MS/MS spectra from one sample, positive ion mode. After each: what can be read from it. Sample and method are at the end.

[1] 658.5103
x=89.060 y=100 C4H9O2+
x=133.086 y=72 C6H13O3+
x=177.112 y=18 C8H17O4+
x=459.280 y=14 C20H43O11+ (loss of C13H29N)
x=87.044 y=8 C4H7O2+
x=131.070 y=3
x=221.139 y=3
x=299.063 y=3
x=355.070 y=3
x=283.175 y=2
Assignment: C33H72NO11+; most likely C33H68O11 as [M+NH4]+. No structure assigned. Likely class: Organooxygen compounds. RT = 11.1 min.
Chance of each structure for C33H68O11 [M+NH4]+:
C13-Alcohol-10-ethoxylate, CCCCCCCCCCCCCOCCOCCOCCOCCOCCOCCOCCOCCOCCOCCO (0.23)
CCCCCCCCCCCC(C)OCCOCCOCCOCCOCCOCCOCCOCCOCCOCCO (0.20)
CC(C)CCCCCCCCCCOCCOCCOCCOCCOCCOCCOCCOCCOCCOCCO (0.05)
not listed (0.52)

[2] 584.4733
x=89.060 y=100 C4H9O2+
x=133.086 y=74 C6H13O3+
x=371.228 y=32 C16H35O9+
x=177.112 y=20 C8H17O4+
x=87.044 y=4 C4H7O2+
x=283.176 y=4 C12H27O7+
x=327.202 y=3
x=131.070 y=3
x=221.138 y=3
Assignment: Tentatively CCCCCCCCCCCCCCOCCOCCOCCOCCOCCOCCOCCOCCO or a related isomer (C30H62O9, [M+NH4]+). Likely class: Organooxygen compounds. RT = 11.3 min.
Chance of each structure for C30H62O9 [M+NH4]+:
CCCCCCCCCCCCCCOCCOCCOCCOCCOCCOCCOCCOCCO (0.60)
not listed (0.40)

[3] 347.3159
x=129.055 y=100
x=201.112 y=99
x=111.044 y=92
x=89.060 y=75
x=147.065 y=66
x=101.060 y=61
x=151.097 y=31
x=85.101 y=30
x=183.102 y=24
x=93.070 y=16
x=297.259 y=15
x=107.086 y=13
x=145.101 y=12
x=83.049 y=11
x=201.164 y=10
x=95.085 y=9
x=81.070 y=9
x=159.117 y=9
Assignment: Best ion formula, uncertain: C20H43O4+. RT = 11.5 min

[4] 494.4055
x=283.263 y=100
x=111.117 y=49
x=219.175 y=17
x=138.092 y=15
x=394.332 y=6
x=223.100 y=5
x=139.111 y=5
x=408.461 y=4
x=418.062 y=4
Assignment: The ion is C26H56NO7+. Much of the strong signal is not assigned to this ion. RT = 11.6 min

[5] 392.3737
x=151.097 y=100 C6H15O4+
x=89.060 y=57
x=347.240 y=27
x=149.023 y=25
x=133.086 y=17
x=351.272 y=13
x=150.027 y=10
x=215.128 y=8
x=115.076 y=7 C6H11O2+
x=111.044 y=6
x=195.123 y=5
x=143.070 y=5
x=107.070 y=4 C4H11O3+
x=196.127 y=4
x=392.376 y=4 C22H50NO4+ (precursor)
x=161.082 y=4
x=375.188 y=3
x=95.086 y=3
Assignment: C22H50NO4+; most likely C22H46O4 as [M+NH4]+. No structure assigned. RT = 11.4 min.
Chance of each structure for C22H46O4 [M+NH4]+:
2-[2-(2-hexadecoxyethoxy)ethoxy]ethanol, CCCCCCCCCCCCCCCCOCCOCCOCCO (0.46)
not listed (0.54)

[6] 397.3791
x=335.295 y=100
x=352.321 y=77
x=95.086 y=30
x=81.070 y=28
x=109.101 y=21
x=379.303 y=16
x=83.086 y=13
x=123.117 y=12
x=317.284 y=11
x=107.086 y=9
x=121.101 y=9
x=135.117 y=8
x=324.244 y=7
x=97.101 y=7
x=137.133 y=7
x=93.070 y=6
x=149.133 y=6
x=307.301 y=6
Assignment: Losses from the precursor: C2H7N to 352.321. Fragments with one fitting formula: 149.133 C11H17+, 137.133 C10H17+, 135.117 C10H15+, 123.117 C9H15+, 121.101 C9H13+, 109.101 C8H13+, 107.086 C8H11+, 97.101 C7H13+, 95.086 C7H11+, 93.070 C7H9+, 83.086 C6H11+, 81.070 C6H9+. Formula candidates: C24H49N2O2+, score 0.14. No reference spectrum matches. RT = 11.1 min

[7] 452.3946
x=89.060 y=100
x=407.338 y=90 C22H47O6+ (loss of C2H7N)
x=133.086 y=84
x=239.149 y=54 C10H23O6+
x=452.393 y=29 C24H54NO6+ (precursor)
x=177.112 y=17
x=85.101 y=17 C6H13+
x=149.023 y=13
x=257.247 y=10
x=195.123 y=6 C8H19O5+
x=151.097 y=6 C6H15O4+
x=111.117 y=5 C8H15+
x=301.273 y=5
x=83.086 y=4 C6H11+
x=363.311 y=4 C20H43O5+ (loss of C4H11NO)
x=93.070 y=4 C7H9+
x=87.044 y=4 C4H7O2+
x=95.086 y=4
Assignment: Tentatively CCCCCCCCCCCCCCOCCOCCOCCOCCOCCO or a related isomer (C24H50O6, [M+NH4]+). Likely class: Organooxygen compounds. RT = 11.0 min.
Chance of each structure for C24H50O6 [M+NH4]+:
CCCCCCCCCCCCCCOCCOCCOCCOCCOCCO (0.70)
not listed (0.30)

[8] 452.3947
x=89.060 y=100
x=239.149 y=75 C10H23O6+
x=133.086 y=69
x=177.112 y=10
x=151.097 y=7 C6H15O4+
x=195.123 y=5 C8H19O5+
x=85.101 y=2
Assignment: [M+NH4]+ of C24H50O6; probably CCCCCCCCCCCCCCOCCOCCOCCOCCOCCO or a near isomer. Likely class: Organooxygen compounds. RT = 11.4 min.
Chance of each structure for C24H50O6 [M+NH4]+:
CCCCCCCCCCCCCCOCCOCCOCCOCCOCCO (0.75)
not listed (0.25)

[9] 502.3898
x=439.321 y=100 C29H43O3+ (loss of C2H9NO)
x=353.248 y=37
x=299.061 y=12
x=195.137 y=5 C12H19O2+
x=109.101 y=4 C8H13+
x=327.196 y=4
x=297.185 y=3
x=167.056 y=3
x=95.086 y=3
x=81.070 y=2
x=326.188 y=2
x=149.045 y=2
x=344.978 y=2
Assignment: C31H52NO4+; most likely C31H48O4 as [M+NH4]+. No structure assigned. RT = 11.3 min

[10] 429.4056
x=338.342 y=100 C22H44NO+ (loss of C3H9NO2)
x=321.316 y=17 C22H41O+ (loss of C3H12N2O2)
x=156.103 y=16 C8H14NO2+
x=83.086 y=14 C6H11+
x=95.086 y=14 C7H11+
x=81.070 y=11 C6H9+
x=303.305 y=10 C22H39+ (loss of C3H14N2O3)
x=121.101 y=10 C9H13+
x=301.217 y=9
x=109.102 y=9 C8H13+
x=329.250 y=9
x=97.101 y=8 C7H13+
x=135.117 y=8 C10H15+
x=111.116 y=8 C8H15+
x=107.086 y=8 C8H11+
x=149.133 y=8 C11H17+
x=156.139 y=7 C9H18NO+
x=97.065 y=6 C6H9O+
Assignment: Best ion formula, uncertain: C25H53N2O3+. RT = 11.5 min

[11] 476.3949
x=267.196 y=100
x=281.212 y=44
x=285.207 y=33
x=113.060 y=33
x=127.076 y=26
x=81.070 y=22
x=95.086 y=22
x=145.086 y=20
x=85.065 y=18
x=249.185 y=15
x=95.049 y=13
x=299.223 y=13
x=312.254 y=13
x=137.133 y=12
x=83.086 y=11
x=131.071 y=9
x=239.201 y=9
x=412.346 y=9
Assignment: Best ion formula, uncertain: C26H54NO6+. This ion alone may not settle the call. Much of the strong signal is not assigned to this ion. RT = 11.2 min

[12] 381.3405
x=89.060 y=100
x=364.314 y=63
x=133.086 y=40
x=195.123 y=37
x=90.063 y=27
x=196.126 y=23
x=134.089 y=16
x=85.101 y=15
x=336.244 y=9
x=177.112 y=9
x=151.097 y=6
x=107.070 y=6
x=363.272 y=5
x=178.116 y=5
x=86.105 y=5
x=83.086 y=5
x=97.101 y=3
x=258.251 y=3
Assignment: Tentatively 3,6,9,12-Tetraoxatetracosan-1-ol, CCCCCCCCCCCCOCCOCCOCCOCCO or a related isomer (C20H42O5, [M+NH4]+). Likely class: Organooxygen compounds. The selected precursor is its M+1 isotope peak. RT = 11.0 min

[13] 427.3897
x=228.196 y=100 C13H26NO2+ (loss of C12H25NO)
x=150.104 y=18 C10H14O+•
x=175.148 y=17 C13H19+
x=193.158 y=13 C13H21O+
x=95.086 y=12 C7H11+
x=133.101 y=10 C10H13+
x=109.101 y=10 C8H13+
x=135.081 y=9 C9H11O+
x=276.904 y=9
x=81.070 y=8 C6H9+
x=327.238 y=8
x=83.086 y=6 C6H11+
x=119.085 y=6 C9H11+
x=211.168 y=5
x=149.096 y=5 C10H13O+
x=93.070 y=5 C7H9+
x=159.116 y=5
x=121.101 y=5 C9H13+
Assignment: Best ion formula, uncertain: C25H51N2O3+. This ion alone may not settle the call. RT = 11.3 min

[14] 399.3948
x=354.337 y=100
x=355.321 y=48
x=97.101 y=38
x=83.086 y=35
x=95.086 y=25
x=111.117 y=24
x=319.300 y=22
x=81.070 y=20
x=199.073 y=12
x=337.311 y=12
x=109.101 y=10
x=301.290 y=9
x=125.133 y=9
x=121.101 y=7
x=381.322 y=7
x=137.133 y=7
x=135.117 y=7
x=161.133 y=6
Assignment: Losses from the precursor: C2H7N to 354.337. Fragments with one fitting formula: 161.133 C12H17+, 137.133 C10H17+, 135.117 C10H15+, 125.133 C9H17+, 121.101 C9H13+, 111.117 C8H15+, 109.101 C8H13+, 97.101 C7H13+, 95.086 C7H11+, 83.086 C6H11+, 81.070 C6H9+. No confident formula. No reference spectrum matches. RT = 11.2 min

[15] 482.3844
x=89.060 y=100
x=133.086 y=65
x=283.175 y=46
x=177.112 y=18
x=465.379 y=12
x=237.149 y=11 C14H21O3+
x=219.138 y=10 C14H19O2+
x=85.101 y=10 C6H13+
x=85.065 y=10 C5H9O+
x=83.086 y=6 C6H11+
x=201.127 y=6 C14H17O+
x=195.123 y=4 C8H19O5+
x=271.264 y=4 C17H35O2+
x=239.149 y=4
x=87.044 y=2
x=183.117 y=2
x=117.091 y=2
x=111.117 y=2
Assignment: Best ion formula, uncertain: C28H52NO5+. This ion alone may not settle the call. RT = 11.2 min

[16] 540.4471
x=89.060 y=100
x=133.086 y=82
x=327.202 y=48 C14H31O8+
x=177.112 y=19
x=283.176 y=4 C12H27O7+
x=239.149 y=4 C10H23O6+
x=221.139 y=4
x=87.044 y=3
Assignment: Tentatively CCCCCCCCCCCCCCOCCOCCOCCOCCOCCOCCOCCO or a related isomer (C28H58O8, [M+NH4]+). RT = 11.3 min.
Chance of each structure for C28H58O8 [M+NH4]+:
CCCCCCCCCCCCCCOCCOCCOCCOCCOCCOCCOCCO (0.61)
not listed (0.39)

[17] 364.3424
x=151.097 y=100 C6H15O4+
x=89.060 y=84
x=201.112 y=24
x=133.086 y=13
x=129.055 y=12
x=111.044 y=9
x=147.065 y=9
x=101.060 y=5 C5H9O2+
x=107.070 y=5 C4H11O3+
x=183.101 y=3
Assignment: C20H46NO4+; most likely C20H42O4 as [M+NH4]+. No structure assigned. Likely class: Organooxygen compounds. RT = 11.4 min.
Chance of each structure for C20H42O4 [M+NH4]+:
2-[2-(2-tetradecoxyethoxy)ethoxy]ethanol, CCCCCCCCCCCCCCOCCOCCOCCO (0.46)
2-[2-(2-tetradecan-2-yloxyethoxy)ethoxy]ethanol, CCCCCCCCCCCCC(C)OCCOCCOCCO (0.11)
not listed (0.43)

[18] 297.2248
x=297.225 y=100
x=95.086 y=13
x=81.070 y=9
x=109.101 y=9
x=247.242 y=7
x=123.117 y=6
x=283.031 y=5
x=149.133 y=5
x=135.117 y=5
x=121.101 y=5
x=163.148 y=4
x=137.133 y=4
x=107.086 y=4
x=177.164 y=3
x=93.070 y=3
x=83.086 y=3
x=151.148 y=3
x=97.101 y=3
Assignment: Fragments with one fitting formula: 163.148 C12H19+, 151.148 C11H19+, 149.133 C11H17+, 137.133 C10H17+, 135.117 C10H15+, 123.117 C9H15+, 121.101 C9H13+, 109.101 C8H13+, 107.086 C8H11+, 97.101 C7H13+, 95.086 C7H11+, 93.070 C7H9+, 83.086 C6H11+, 81.070 C6H9+. No confident formula. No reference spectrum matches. RT = 11.0 min

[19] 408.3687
x=89.060 y=100
x=195.123 y=80 C8H19O5+
x=133.086 y=48
x=391.342 y=29 C22H47O5+ (loss of NH3)
x=85.101 y=16 C6H13+
x=177.112 y=13
x=151.096 y=9 C6H15O4+
x=363.271 y=6
x=107.070 y=6 C4H11O3+
x=243.196 y=4
x=408.365 y=3 C22H50NO5+ (precursor)
x=97.101 y=3
x=285.279 y=2
x=117.091 y=2
x=83.086 y=2
Assignment: Tentatively 2-[2-[2-(2-tetradecoxyethoxy)ethoxy]ethoxy]ethanol, CCCCCCCCCCCCCCOCCOCCOCCOCCO or a related isomer (C22H46O5, [M+NH4]+). Likely class: Organooxygen compounds. RT = 11.5 min.
Chance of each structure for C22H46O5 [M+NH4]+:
2-[2-[2-(2-tetradecoxyethoxy)ethoxy]ethoxy]ethanol, CCCCCCCCCCCCCCOCCOCCOCCOCCO (0.68)
not listed (0.32)

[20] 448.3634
x=267.196 y=100
x=113.060 y=52 C6H9O2+
x=81.070 y=31 C6H9+
x=285.207 y=30
x=95.086 y=28 C7H11+
x=284.223 y=26
x=127.075 y=24 C7H11O2+
x=85.065 y=23 C5H9O+
x=145.086 y=17 C7H13O3+
x=249.184 y=17
x=111.117 y=17 C8H15+
x=131.070 y=16 C6H11O3+
x=281.211 y=15
x=83.086 y=15 C6H11+
x=137.132 y=15 C10H17+
x=95.049 y=14 C6H7O+
x=266.212 y=14
x=199.170 y=11 C12H23O2+
Assignment: C24H50NO6+; most likely C24H46O6 as [M+NH4]+. No structure assigned. This scan alone may not settle the call. RT = 11.2 min

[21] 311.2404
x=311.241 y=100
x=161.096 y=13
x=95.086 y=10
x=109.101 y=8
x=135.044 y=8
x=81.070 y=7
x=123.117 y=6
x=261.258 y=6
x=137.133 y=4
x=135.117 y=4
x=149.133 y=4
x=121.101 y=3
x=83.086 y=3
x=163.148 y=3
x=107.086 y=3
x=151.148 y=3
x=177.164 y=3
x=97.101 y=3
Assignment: Fragments with one fitting formula: 163.148 C12H19+, 151.148 C11H19+, 149.133 C11H17+, 137.133 C10H17+, 135.117 C10H15+, 123.117 C9H15+, 121.101 C9H13+, 109.101 C8H13+, 107.086 C8H11+, 97.101 C7H13+, 95.086 C7H11+, 83.086 C6H11+, 81.070 C6H9+. Formula candidates: C19H35OS+, score 0.38. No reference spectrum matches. RT = 11.1 min

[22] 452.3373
x=149.024 y=100 C8H5O3+
x=89.060 y=38
x=133.086 y=31
x=239.148 y=22
x=167.034 y=17 C8H7O4+
x=103.039 y=15 C4H7O3+
x=253.127 y=12
x=111.117 y=12 C8H15+
x=97.065 y=11 C6H9O+
x=85.101 y=11 C6H13+
x=87.044 y=9 C4H7O2+
x=207.123 y=9 C9H19O5+
x=129.128 y=8 C8H17O+
x=435.370 y=8
x=83.086 y=7 C6H11+
x=95.086 y=6 C7H11+
x=407.295 y=6
x=131.070 y=6 C6H11O3+
Assignment: Best ion formula, uncertain: C26H46NO5+. RT = 11.0 min

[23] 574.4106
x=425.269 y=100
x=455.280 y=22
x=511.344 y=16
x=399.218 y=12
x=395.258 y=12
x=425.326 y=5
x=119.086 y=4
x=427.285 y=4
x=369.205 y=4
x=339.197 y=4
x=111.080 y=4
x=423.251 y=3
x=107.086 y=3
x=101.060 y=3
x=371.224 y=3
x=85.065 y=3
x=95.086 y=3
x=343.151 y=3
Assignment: Best ion formula, uncertain: C34H56NO6+. Much of the strong signal is not assigned to this ion. RT = 11.2 min

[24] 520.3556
x=363.172 y=100 C20H28O4P+ (loss of C10H23N)
x=307.109 y=54 C16H20O4P+
x=309.280 y=49
x=251.047 y=45 C12H12O4P+
x=419.235 y=43 C24H36O4P+ (loss of C6H15N)
x=475.300 y=17
x=83.086 y=8 C6H11+
x=520.351 y=7 C30H51NO4P+ (precursor)
x=119.086 y=5 C9H11+
x=363.217 y=5
x=189.227 y=4
x=145.101 y=4 C11H13+
Assignment: Tentatively bis(2,4-ditert-butylphenyl) ethyl phosphate, CCOP(=O)(Oc1ccc(C(C)(C)C)cc1C(C)(C)C)Oc1ccc(C(C)(C)C)cc1C(C)(C)C (C30H47O4P, [M+NH4]+). RT = 11.6 min.
Chance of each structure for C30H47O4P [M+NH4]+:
bis(2,4-ditert-butylphenyl) ethyl phosphate, CCOP(=O)(Oc1ccc(C(C)(C)C)cc1C(C)(C)C)Oc1ccc(C(C)(C)C)cc1C(C)(C)C (0.62)
not listed (0.38)

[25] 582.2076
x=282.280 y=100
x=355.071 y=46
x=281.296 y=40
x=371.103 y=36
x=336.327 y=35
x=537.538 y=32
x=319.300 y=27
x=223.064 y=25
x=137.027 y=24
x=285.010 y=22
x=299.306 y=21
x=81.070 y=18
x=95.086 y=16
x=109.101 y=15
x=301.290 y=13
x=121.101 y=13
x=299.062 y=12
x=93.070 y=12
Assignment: Reads as siloxane background ion. This scan alone may not settle the call. RT = 11.3 min

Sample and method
Source given for the study: environmental samples
Acquired on: Q Exactive
Study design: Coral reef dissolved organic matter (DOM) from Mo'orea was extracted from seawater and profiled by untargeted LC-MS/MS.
Material: seawater DOM (PPL extract)
Setting: coral reef, Mo'orea
Method: Q Exactive LC-MS/MS, PPL extract
Title: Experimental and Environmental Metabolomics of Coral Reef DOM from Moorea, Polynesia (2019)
